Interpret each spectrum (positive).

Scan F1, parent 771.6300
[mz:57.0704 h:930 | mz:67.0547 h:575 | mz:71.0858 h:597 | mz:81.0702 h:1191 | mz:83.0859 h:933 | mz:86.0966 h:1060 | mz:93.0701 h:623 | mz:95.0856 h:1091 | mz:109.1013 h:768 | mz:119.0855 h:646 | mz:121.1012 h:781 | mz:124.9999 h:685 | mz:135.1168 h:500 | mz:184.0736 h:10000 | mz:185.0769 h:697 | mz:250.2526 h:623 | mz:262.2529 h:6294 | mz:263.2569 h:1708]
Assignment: By mass alone: 119.0855 C9H11+, 109.1013 C8H13+, 95.0856 C7H11+, 93.0701 C7H9+, 86.0966 C5H12N+, 83.0859 C6H11+, 81.0702 C6H9+, 71.0858 C5H11+, 67.0547 C5H7+, 57.0704 C4H9+. No formula scored well. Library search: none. tR 450 s.

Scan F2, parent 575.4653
[mz:235.1307 h:10000 label:C12H20NaO3+ | mz:311.2941 h:2837 label:C20H39O2+ | mz:312.2972 h:995 | mz:575.4637 h:4246 label:C34H64NaO5+ precursor]
Assignment: Ion formula probably C34H64NaO5+. Another ion of the same compound would help confirm this. Estimated probability 0.63. tR 450 s.

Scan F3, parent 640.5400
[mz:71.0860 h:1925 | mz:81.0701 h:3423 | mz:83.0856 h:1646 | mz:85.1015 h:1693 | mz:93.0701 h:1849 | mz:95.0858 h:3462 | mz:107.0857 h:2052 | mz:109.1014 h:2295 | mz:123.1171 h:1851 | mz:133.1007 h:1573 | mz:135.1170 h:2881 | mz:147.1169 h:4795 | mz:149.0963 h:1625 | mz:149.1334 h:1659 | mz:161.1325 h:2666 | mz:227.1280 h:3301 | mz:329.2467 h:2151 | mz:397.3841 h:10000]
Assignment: By mass alone: 161.1325 C12H17+, 149.1334 C11H17+, 147.1169 C11H15+, 135.1170 C10H15+, 123.1171 C9H15+, 109.1014 C8H13+, 107.0857 C8H11+, 95.0858 C7H11+, 93.0701 C7H9+, 85.1015 C6H13+, 83.0856 C6H11+, 81.0701 C6H9+, 71.0860 C5H11+. No formula scored well. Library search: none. tR 454 s.

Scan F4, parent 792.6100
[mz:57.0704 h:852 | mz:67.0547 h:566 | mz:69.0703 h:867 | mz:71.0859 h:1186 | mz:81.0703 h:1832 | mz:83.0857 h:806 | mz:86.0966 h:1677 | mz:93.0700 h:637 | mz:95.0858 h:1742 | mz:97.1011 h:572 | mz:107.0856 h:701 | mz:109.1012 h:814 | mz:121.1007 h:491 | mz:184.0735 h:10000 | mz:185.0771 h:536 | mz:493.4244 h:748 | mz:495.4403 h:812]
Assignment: By mass alone: 109.1012 C8H13+, 107.0856 C8H11+, 97.1011 C7H13+, 95.0858 C7H11+, 93.0700 C7H9+, 86.0966 C5H12N+, 83.0857 C6H11+, 81.0703 C6H9+, 71.0859 C5H11+, 69.0703 C5H9+, 67.0547 C5H7+, 57.0704 C4H9+. No formula scored well. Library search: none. tR 458 s.

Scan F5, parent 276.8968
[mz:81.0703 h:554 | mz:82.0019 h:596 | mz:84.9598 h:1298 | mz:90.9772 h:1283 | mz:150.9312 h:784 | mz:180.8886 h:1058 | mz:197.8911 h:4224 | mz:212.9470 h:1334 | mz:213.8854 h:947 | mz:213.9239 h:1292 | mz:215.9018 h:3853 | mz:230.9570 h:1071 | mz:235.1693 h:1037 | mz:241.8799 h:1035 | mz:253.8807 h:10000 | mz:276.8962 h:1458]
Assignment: Reads as inorganic or metal-containing ion. Estimated probability 0.80. tR 499 s.

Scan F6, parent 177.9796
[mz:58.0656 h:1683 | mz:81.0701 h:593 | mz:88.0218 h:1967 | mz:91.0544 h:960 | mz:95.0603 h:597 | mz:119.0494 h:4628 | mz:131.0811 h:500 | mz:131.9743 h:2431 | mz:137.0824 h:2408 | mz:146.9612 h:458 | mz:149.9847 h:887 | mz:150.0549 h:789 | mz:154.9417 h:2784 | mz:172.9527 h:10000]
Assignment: Probably not a sample metabolite as such: iron adduct ion, FeC3H8NO4+. Estimated probability 0.58. tR 535 s.

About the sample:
Species: Homo sapiens
Mass spectrometer: Q Exactive
Study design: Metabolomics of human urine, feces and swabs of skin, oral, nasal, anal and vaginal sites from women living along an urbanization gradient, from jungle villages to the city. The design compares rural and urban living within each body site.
Sample metadata: material: vagina; clinical group: healthy; extract: ethanol-water (9:1); method: C18 positive ESI, Q Exactive
Project: Amerindians UrbanizationGradient
Tags: feces, urine, skin, urban
MassIVE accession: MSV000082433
